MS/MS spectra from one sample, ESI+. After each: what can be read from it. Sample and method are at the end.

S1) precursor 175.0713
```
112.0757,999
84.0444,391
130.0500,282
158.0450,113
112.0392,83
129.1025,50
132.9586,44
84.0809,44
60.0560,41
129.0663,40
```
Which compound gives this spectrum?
Composition C6H11N2O4+; not identified further. Observed at 140 s.

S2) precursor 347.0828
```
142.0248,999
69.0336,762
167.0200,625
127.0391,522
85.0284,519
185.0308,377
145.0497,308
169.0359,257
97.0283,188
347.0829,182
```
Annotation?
Ion C11H15N4O9+, likely [M+H]+ of C11H14N4O9; structure open. Observed at 151 s.
Peak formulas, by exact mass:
  69.0336 C4H5O+
  85.0284 C4H5O2+
  97.0283 C5H5O2+
  127.0391 C6H7O3+
  142.0248 C4H4N3O3+
  145.0497 C6H9O4+
  167.0200 C5H3N4O3+ (loss of C6H12O6)
  169.0359 C5H5N4O3+ (loss of C6H10O6)
  185.0308 C5H5N4O4+ (loss of C6H10O5)
  347.0829 C11H15N4O9+ precursor

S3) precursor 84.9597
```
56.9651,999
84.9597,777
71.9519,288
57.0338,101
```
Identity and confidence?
Precursor loses CO to 56.9651. Observed at 143 s.

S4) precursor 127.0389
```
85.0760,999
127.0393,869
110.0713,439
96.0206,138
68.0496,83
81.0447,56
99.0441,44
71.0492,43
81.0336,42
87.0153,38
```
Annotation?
Composition C6H7O3+; not identified further. A better scan would help confirm this. Observed at 155 s.

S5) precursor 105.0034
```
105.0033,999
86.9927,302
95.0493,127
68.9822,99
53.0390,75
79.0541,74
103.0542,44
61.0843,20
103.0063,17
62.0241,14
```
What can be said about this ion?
Precursor loses H2O to 86.9927, 2 H2O to 68.9822. Observed at 153 s.

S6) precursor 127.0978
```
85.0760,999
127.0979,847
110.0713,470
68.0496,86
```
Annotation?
Ion C5H11N4+, likely [M+H]+ of C5H10N4; structure open. Likely class: Organonitrogen compounds. Observed at 147 s.
Chance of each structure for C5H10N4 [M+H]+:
  2-(3-cyanopropyl)guanidine, N#CCCCN=C(N)N, p=49%
  5,6-dihydro-1H-pyridazine-2-carboximidamide, N=C(N)N1C=CCCN1, p=4%
  something else, p=47%
Peak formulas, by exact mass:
  68.0496 C4H6N+ (loss of CH5N3)
  85.0760 C4H9N2+ (loss of CH2N2)
  110.0713 C5H8N3+ (loss of NH3)
  127.0979 C5H11N4+ precursor

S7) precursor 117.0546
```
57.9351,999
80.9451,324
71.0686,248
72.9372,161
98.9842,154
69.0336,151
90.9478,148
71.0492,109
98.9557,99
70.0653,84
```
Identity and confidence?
Ion C5H9O3+, likely [M+H]+ of C5H8O3; structure open. Observed at 150 s.

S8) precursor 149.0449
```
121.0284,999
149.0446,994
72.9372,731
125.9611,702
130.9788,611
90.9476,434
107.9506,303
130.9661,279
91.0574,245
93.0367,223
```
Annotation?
Not annotated. Observed at 151 s.

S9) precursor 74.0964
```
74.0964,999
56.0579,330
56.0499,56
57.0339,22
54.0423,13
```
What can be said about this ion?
Composition C4H12N+; not identified further. Observed at 135 s.

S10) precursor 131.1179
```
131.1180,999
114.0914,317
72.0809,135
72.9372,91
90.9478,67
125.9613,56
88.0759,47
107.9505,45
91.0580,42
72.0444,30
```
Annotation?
Tentatively N-acetylputrescine, CC(=O)NCCCCN (C6H14N2O, [M+H]+). Likely class: Carboximidic acids and derivatives. Observed at 138 s.
Chance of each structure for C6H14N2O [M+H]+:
  N-acetylputrescine, CC(=O)NCCCCN, p=57%
  something else, p=43%
Peak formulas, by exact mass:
  72.0444 C3H6NO+ (loss of C3H9N)
  72.0809 C4H10N+ (loss of C2H5NO)
  88.0759 C4H10NO+ (loss of C2H5N)
  114.0914 C6H12NO+ (loss of NH3)
  131.1180 C6H15N2O+ precursor

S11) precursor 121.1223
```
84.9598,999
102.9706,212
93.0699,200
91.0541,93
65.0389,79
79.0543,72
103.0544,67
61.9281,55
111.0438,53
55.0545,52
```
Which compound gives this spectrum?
Composition C6H17O2+; not identified further. This ion alone may not settle the call. Much of the strong signal is not assigned to this ion. Observed at 147 s.

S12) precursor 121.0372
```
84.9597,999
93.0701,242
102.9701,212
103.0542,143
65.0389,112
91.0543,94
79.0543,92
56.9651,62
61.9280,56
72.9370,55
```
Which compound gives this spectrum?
No annotation. Observed at 154 s.

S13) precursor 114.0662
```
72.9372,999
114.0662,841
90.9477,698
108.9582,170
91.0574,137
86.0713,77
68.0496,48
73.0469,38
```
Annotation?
Composition C4H8N3O+; not identified further. A better scan would help confirm this. Much of the strong signal is not assigned to this ion. Observed at 145 s.

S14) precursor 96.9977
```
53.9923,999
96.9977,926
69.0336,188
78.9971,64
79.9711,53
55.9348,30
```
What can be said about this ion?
Precursor loses HNCO to 53.9923. Observed at 142 s.

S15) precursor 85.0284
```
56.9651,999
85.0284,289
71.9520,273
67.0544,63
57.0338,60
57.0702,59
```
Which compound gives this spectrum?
Ion C4H5O2+, likely [M+H]+ of C4H4O2; structure open. Much of the strong signal is not assigned to this ion. Observed at 154 s.

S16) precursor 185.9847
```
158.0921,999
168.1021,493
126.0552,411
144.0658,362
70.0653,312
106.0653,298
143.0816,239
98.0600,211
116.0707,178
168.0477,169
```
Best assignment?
No confident match or formula. Observed at 147 s.

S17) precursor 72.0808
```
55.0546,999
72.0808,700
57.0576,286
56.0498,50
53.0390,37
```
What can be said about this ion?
Composition C4H10N+; not identified further. Observed at 156 s.
Peak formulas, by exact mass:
  55.0546 C4H7+ (loss of NH3)
  56.0498 C3H6N+ (loss of CH4)
  72.0808 C4H10N+ precursor

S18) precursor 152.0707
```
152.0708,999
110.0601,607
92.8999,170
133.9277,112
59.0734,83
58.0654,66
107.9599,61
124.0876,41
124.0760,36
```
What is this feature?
Tentatively Acetaminophen, CC(=O)Nc1ccc(O)cc1 (C8H9NO2, [M+H]+). Observed at 138 s.
Chance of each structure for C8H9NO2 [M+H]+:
  Acetaminophen, CC(=O)Nc1ccc(O)cc1, p=70%
  something else, p=30%
Peak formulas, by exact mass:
  110.0601 C6H8NO+ (loss of C2H2O)
  124.0760 C7H10NO+ (loss of CO)
  152.0708 C8H10NO2+ precursor

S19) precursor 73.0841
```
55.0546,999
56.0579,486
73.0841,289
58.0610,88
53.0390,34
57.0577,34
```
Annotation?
Composition C4H10N+; not identified further. The selected precursor is its M+1 isotope peak. Observed at 156 s.

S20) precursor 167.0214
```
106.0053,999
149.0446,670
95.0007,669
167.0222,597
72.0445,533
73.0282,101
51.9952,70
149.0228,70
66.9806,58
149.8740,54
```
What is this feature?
Tentative composition C4H8ClN2O3+. Observed at 150 s.
Chance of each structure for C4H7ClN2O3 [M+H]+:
  O=C(O)CCNC(=O)NCl (in silico), p=12%
  something else, p=88%
Peak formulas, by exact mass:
  72.0445 C3H6NO+ (loss of CH2ClNO2)
  73.0282 C3H5O2+ (loss of CH3ClN2O)
  106.0053 C3H5ClNO+ (loss of CH3NO2)
  167.0222 C4H8ClN2O3+ precursor

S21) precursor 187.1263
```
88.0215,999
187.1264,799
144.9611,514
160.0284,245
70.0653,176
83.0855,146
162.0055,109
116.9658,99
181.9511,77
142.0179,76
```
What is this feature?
Low-mass fragments fit 83.0855 C6H11+, 70.0653 C4H8N+. Observed at 145 s.

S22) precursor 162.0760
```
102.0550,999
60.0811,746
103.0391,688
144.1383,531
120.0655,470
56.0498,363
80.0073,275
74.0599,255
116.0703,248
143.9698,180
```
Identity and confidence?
Ion C6H12NO4+, likely [M+H]+ of C6H11NO4; structure open. Likely class: Carboxylic acids and derivatives. Observed at 154 s.
Chance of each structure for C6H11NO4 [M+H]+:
  N-acetyl-threonine, CC(=O)NC(C(=O)O)C(C)O, p=6%
  O-acetyl-threonine, CC(=O)OC(C)C(N)C(=O)O, p=5%
  O-Acetyl-L-homoserine, CC(=O)OCCC(N)C(=O)O, p=3%
  something else, p=86%
Peak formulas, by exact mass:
  56.0498 C3H6N+ (loss of C3H6O4)
  60.0811 C3H10N+ (loss of C3H2O4)
  74.0599 C3H8NO+ (loss of C3H4O3)
  102.0550 C4H8NO2+ (loss of C2H4O2)
  103.0391 C4H7O3+ (loss of C2H5NO)
  116.0703 C5H10NO2+ (loss of CH2O2)
  120.0655 C4H10NO3+ (loss of C2H2O)

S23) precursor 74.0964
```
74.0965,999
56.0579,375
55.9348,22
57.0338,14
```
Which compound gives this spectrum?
Composition C4H12N+; not identified further. May be an in-source fragment. Observed at 151 s.

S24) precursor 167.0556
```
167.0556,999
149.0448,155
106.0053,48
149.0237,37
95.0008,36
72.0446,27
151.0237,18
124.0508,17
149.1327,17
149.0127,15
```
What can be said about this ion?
Likely siloxane background ion. Observed at 147 s.

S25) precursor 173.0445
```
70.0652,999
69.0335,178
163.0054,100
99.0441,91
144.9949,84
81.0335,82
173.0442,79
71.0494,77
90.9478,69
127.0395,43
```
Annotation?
Low-mass fragments fit 99.0441 C5H7O2+, 81.0335 C5H5O+, 71.0494 C4H7O+, 69.0335 C4H5O+. Observed at 143 s.

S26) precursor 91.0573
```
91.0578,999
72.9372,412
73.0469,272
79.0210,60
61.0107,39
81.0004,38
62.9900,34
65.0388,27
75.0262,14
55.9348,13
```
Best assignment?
Precursor loses H2O to 73.0469. Observed at 148 s.

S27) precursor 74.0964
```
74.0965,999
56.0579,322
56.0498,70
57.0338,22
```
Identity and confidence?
Composition C4H12N+; not identified further. Observed at 143 s.

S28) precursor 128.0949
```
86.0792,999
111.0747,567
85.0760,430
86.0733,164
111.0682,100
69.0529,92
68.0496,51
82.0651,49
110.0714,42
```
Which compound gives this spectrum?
Low-mass fragments fit 85.0760 C4H9N2+, 68.0496 C4H6N+. Observed at 148 s.

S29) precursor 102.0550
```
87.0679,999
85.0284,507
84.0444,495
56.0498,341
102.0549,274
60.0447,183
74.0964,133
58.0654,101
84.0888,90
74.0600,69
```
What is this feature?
Ion C4H8NO2+, likely [M+H]+ of C4H7NO2; structure open. Observed at 145 s.
Chance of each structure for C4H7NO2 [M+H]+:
  Acetoacetamide, CC(=O)CC(N)=O, p=9%
  4-aminooxolan-2-one, NC1COC(=O)C1, p=6%
  Diacetamide, CC(=O)NC(C)=O, p=5%
  N-[(E)-2-hydroxyethenyl]acetamide, CC(=O)NC=CO, p=3%
  something else, p=77%
Peak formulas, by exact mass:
  56.0498 C3H6N+ (loss of CH2O2)
  58.0654 C3H8N+ (loss of CO2)
  60.0447 C2H6NO+ (loss of C2H2O)
  74.0600 C3H8NO+ (loss of CO)
  84.0444 C4H6NO+ (loss of H2O)
  85.0284 C4H5O2+ (loss of NH3)
  102.0549 C4H8NO2+ precursor

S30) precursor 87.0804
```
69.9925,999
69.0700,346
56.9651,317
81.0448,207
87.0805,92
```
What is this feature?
Composition C5H11O+; not identified further. A better scan would help confirm this. Much of the strong signal is not assigned to this ion. Observed at 156 s.

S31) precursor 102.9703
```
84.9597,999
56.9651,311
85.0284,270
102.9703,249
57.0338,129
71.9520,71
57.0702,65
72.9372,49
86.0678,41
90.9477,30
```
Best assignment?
Likely inorganic or metal-containing ion. Observed at 149 s.

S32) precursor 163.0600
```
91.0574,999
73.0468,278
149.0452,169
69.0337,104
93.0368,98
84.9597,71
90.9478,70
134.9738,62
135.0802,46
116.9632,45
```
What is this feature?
Composition C6H11O5+; not identified further. A better scan would help confirm this. Much of the strong signal is not assigned to this ion. Observed at 146 s.

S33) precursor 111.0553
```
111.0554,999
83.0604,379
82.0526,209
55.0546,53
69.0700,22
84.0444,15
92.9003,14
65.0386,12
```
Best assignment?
Likely Imidazole-4-acetaldehyde, O=CCc1c[nH]cn1 (C5H6N2O, [M+H]+). Likely class: Azoles. Observed at 140 s.
Chance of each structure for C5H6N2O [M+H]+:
  Imidazole-4-acetaldehyde, O=CCc1c[nH]cn1, p=73%
  something else, p=27%
Peak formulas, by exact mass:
  55.0546 C4H7+ (loss of CN2O)
  83.0604 C4H7N2+ (loss of CO)
  111.0554 C5H7N2O+ precursor

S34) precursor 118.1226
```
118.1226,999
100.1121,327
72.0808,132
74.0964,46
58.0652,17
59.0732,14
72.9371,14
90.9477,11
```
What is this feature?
Likely N,N-Diethylethanolamine, CCN(CC)CCO (C6H15NO, [M+H]+). Likely class: Organonitrogen compounds. Observed at 146 s.
Chance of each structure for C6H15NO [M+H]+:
  N,N-Diethylethanolamine, CCN(CC)CCO, p=73%
  something else, p=27%
Peak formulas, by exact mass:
  58.0652 C3H8N+ (loss of C3H8O)
  72.0808 C4H10N+ (loss of C2H6O)
  74.0964 C4H12N+ (loss of C2H4O)
  100.1121 C6H14N+ (loss of H2O)
  118.1226 C6H16NO+ precursor

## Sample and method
Species: Homo sapiens
Preparation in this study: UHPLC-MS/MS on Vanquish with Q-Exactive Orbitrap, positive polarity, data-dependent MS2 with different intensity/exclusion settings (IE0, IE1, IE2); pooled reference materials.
Run details: material: serum (reference material SRM 971); method: LC-MS/MS positive, data-dependent MS2 setting IE0
Title: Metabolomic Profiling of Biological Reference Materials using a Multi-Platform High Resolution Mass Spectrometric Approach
